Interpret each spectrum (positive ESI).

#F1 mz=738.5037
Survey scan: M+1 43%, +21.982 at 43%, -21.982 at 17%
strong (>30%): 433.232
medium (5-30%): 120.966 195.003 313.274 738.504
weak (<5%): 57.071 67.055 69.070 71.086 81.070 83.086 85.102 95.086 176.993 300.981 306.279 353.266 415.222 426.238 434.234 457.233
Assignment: Likely LNAPE 16:0/N-18:2, CCCCCC=CCC=CCCCCCCCC(=O)NCCOP(=O)(O)OCC(O)COC(=O)CCCCCCCCCCCCCCC or a close isomer (C39H74NO8P, [M+Na]+). Likely class: Glycerophospholipids. RT 626 s. CE 40.
Structure candidates for C39H74NO8P [M+Na]+, most likely first: LNAPE 16:0/N-18:2, CCCCCC=CCC=CCCCCCCCC(=O)NCCOP(=O)(O)OCC(O)COC(=O)CCCCCCCCCCCCCCC: 76%; something else: 24%
Annotated peaks: 738.504 = precursor; 433.232 = C19H39NaO7P+; 313.274 = C19H37O3+; 195.003 = C3H9NaO6P+; 57.071 = C4H9+

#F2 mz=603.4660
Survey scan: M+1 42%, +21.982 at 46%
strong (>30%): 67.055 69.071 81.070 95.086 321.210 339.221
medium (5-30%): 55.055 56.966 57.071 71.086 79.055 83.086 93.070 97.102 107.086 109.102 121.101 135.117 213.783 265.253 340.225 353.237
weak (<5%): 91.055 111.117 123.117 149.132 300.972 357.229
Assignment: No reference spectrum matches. Formula: undetermined. Low-mass fragments fit 135.117 C10H15+, 121.101 C9H13+, 109.102 C8H13+, 107.086 C8H11+, 97.102 C7H13+, 95.086 C7H11+, 93.070 C7H9+, 83.086 C6H11+, 81.070 C6H9+, 79.055 C6H7+, 71.086 C5H11+, 69.071 C5H9+, 67.055 C5H7+, 57.071 C4H9+, 55.055 C4H7+. RT 636 s. CE 40.

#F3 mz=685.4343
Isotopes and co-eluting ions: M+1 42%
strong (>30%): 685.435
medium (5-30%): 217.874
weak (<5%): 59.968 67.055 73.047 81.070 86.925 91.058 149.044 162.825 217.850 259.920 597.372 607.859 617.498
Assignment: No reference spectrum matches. Formula: undetermined. Low-mass fragments fit 81.070 C6H9+, 67.055 C5H7+. RT 616 s. CE 40.

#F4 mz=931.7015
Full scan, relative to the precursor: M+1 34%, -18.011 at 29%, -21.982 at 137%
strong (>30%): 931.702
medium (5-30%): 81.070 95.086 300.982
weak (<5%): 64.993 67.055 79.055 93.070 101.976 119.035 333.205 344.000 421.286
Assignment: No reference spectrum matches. Formula: undetermined. Low-mass fragments fit 95.086 C7H11+, 93.070 C7H9+, 81.070 C6H9+, 79.055 C6H7+, 67.055 C5H7+. RT 618 s. CE 40.

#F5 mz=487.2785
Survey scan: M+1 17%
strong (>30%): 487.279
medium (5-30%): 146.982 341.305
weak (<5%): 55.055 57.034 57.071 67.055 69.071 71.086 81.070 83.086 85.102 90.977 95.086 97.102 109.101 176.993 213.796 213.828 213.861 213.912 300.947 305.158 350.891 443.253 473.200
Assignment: Likely formula C23H45O7P ([M+Na]+, ion C23H45NaO7P+). A better scan would help confirm this. RT 635 s. CE 40.
Structure candidates for C23H45O7P [M+Na]+, most likely first: CCCCCCCCCCCCCCCCCC(=O)OCC(O)COP1(=O)OCCO1 (in silico): 9%; C=COP(=O)(O)OCC(CO)OC(=O)CCCCCCCCCCCCCCCCC: 6%; something else: 85%
Annotated peaks: 487.279 = precursor; 443.253 = C21H41NaO6P+ loss of C2H4O; 341.305 = C21H41O3+; 146.982 = C2H5NaO4P+; 109.101 = C8H13+; 97.102 = C7H13+; 95.086 = C7H11+; 85.102 = C6H13+; 83.086 = C6H11+; 81.070 = C6H9+; 71.086 = C5H11+; 69.071 = C5H9+; 67.055 = C5H7+; 57.071 = C4H9+; 57.034 = C3H5O+

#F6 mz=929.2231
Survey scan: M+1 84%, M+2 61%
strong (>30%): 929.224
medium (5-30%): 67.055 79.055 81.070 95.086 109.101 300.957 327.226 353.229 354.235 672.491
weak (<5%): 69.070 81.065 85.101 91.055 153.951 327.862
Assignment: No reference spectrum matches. Formula: undetermined. Low-mass fragments fit 109.101 C8H13+, 95.086 C7H11+, 91.055 C7H7+, 85.101 C6H13+, 81.070 C6H9+, 79.055 C6H7+, 69.070 C5H9+, 67.055 C5H7+. Often a marker: 91.055 (benzyl or tropylium); isomers are possible. RT 635 s. CE 40.

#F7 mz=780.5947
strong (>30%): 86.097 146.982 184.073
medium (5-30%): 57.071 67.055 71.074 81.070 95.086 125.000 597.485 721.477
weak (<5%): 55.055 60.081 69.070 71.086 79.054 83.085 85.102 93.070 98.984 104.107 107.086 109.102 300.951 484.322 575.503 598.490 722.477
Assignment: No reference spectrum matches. Formula: undetermined. Low-mass fragments fit 95.086 C7H11+, 86.097 C5H12N+, 81.070 C6H9+, 67.055 C5H7+, 57.071 C4H9+. The spectrum may be mixed. RT 627 s. CE 40.

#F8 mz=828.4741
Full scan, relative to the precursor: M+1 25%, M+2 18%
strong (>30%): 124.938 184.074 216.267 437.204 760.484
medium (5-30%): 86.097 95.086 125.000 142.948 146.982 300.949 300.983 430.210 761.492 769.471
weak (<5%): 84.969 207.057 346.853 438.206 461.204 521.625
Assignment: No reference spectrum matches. Formula: undetermined. Low-mass fragments fit 95.086 C7H11+, 86.097 C5H12N+. RT 629 s. CE 40.

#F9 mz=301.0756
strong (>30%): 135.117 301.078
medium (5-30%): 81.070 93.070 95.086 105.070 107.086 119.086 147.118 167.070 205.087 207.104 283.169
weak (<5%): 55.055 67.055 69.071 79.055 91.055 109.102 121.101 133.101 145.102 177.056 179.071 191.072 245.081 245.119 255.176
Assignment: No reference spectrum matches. Formula: undetermined. Low-mass fragments fit 147.118 C11H15+, 135.117 C10H15+, 133.101 C10H13+, 119.086 C9H11+, 109.102 C8H13+, 107.086 C8H11+, 105.070 C8H9+, 95.086 C7H11+, 93.070 C7H9+, 81.070 C6H9+, 79.055 C6H7+. The spectrum may be mixed. RT 630 s. CE 40.

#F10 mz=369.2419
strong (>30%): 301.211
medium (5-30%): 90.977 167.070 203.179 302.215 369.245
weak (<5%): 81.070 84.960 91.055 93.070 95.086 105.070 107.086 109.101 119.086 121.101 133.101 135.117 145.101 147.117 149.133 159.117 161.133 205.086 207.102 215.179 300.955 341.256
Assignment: Ion formula probably C24H33O3+. This spectrum alone may not be enough to confirm it. Much of the strong signal is not assigned to this ion. The spectrum may be mixed. RT 629 s. CE 40.

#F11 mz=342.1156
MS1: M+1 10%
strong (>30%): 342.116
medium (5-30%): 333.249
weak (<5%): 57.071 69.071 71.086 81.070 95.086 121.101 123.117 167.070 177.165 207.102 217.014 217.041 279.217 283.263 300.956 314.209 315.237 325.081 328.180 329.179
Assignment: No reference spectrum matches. Formula: undetermined. Low-mass fragments fit 123.117 C9H15+, 121.101 C9H13+, 95.086 C7H11+, 81.070 C6H9+, 71.086 C5H11+, 69.071 C5H9+, 57.071 C4H9+. RT 626 s. CE 40.

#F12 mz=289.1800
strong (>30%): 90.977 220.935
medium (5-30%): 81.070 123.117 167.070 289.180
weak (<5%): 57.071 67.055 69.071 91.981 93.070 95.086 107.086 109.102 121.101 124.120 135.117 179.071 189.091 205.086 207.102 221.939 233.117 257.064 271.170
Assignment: Ion formula probably C18H25O3+. This spectrum alone may not be enough to confirm it. Much of the strong signal is not assigned to this ion. The spectrum may be mixed. RT 629 s. CE 40.

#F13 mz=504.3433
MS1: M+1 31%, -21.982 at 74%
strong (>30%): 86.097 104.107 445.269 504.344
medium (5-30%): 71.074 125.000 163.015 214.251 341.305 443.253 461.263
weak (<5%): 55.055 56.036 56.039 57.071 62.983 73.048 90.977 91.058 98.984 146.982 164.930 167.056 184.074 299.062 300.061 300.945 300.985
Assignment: Ion formula probably C26H51NO6P+. Likely class: Glycerophospholipids. A better scan would help confirm this. RT 617 s. CE 40.
Annotated peaks: 504.344 = precursor; 341.305 = C21H41O3+; 184.074 = C5H15NO4P+; 163.015 = C5H8O4P+; 125.000 = C2H6O4P+; 104.107 = C5H14NO+; 98.984 = H4O4P+; 86.097 = C5H12N+; 57.071 = C4H9+; 55.055 = C4H7+

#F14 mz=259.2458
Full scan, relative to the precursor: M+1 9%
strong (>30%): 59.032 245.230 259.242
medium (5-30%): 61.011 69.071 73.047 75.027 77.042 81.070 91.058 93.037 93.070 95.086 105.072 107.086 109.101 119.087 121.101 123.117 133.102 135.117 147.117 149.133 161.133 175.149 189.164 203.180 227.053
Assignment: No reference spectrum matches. Formula: undetermined. RT 630 s. CE 40.

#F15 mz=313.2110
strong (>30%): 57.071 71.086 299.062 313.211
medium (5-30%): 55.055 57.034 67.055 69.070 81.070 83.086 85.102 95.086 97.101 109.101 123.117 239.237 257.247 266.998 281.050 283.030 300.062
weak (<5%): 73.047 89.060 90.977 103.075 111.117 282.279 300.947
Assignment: Ion formula probably C16H29N2O4+. The spectrum may be mixed. RT 612 s. CE 40.
Annotated peaks: 313.211 = precursor; 123.117 = C9H15+; 109.101 = C8H13+; 103.075 = C5H11O2+; 97.101 = C7H13+; 95.086 = C7H11+; 85.102 = C6H13+; 83.086 = C6H11+; 81.070 = C6H9+; 71.086 = C5H11+; 69.070 = C5H9+; 67.055 = C5H7+; 57.071 = C4H9+; 57.034 = C3H5O+; 55.055 = C4H7+

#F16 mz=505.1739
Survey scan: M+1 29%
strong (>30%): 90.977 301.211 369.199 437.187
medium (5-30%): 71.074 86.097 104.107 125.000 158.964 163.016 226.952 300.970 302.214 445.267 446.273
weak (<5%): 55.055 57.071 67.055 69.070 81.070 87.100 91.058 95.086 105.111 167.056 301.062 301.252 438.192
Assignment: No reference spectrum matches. Formula: undetermined. Low-mass fragments fit 104.107 C5H14NO+, 86.097 C5H12N+. Often a marker: 104.107 (choline), 86.097 (leucine or isoleucine immonium); isomers are possible. RT 622 s. CE 40.

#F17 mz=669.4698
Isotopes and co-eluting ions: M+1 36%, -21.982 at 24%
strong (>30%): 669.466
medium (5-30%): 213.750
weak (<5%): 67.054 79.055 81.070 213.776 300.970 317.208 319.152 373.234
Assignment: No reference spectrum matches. Formula: undetermined. Low-mass fragments fit 81.070 C6H9+, 79.055 C6H7+, 67.054 C5H7+. RT 622 s. CE 40.

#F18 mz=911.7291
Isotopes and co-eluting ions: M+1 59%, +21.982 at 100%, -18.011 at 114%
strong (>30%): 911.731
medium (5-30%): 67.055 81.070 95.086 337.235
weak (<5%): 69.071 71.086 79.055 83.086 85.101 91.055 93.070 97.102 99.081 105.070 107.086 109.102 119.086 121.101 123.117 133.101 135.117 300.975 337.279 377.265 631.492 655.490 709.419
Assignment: Ion formula probably C55H100NaO8+. RT 623 s. CE 40.
Annotated peaks: 911.731 = precursor; 655.490 = C39H68NaO6+; 337.235 = C18H34NaO4+; 135.117 = C10H15+; 133.101 = C10H13+; 123.117 = C9H15+; 121.101 = C9H13+; 119.086 = C9H11+; 109.102 = C8H13+; 107.086 = C8H11+; 105.070 = C8H9+; 99.081 = C6H11O+; 97.102 = C7H13+; 95.086 = C7H11+; 93.070 = C7H9+; 91.055 = C7H7+; 85.101 = C6H13+; 83.086 = C6H11+; 81.070 = C6H9+; 79.055 = C6H7+; 71.086 = C5H11+; 69.071 = C5H9+; 67.055 = C5H7+

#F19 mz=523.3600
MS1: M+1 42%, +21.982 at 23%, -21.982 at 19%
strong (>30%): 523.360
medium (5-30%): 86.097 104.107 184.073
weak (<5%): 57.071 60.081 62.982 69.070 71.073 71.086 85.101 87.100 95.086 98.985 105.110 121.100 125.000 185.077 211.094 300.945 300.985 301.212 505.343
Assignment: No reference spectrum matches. Formula: undetermined. Low-mass fragments fit 104.107 C5H14NO+, 86.097 C5H12N+, 60.081 C3H10N+, 57.071 C4H9+. Often a marker: 104.107 (choline); isomers are possible. RT 625 s. CE 40.

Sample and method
Organism: Triticum aestivum
Acquired on: Thermo Q Exactive HF-X Orbitrap
Sample: method: positive polarity, C18; strain: Zhoumai 22; extract: 80% methanol; material: grain; chromatography: Reversed phase; Thermo Hypersil GOLD C18 (100 x 2.1mm, 1.9um); cultivar: ZM22
Study: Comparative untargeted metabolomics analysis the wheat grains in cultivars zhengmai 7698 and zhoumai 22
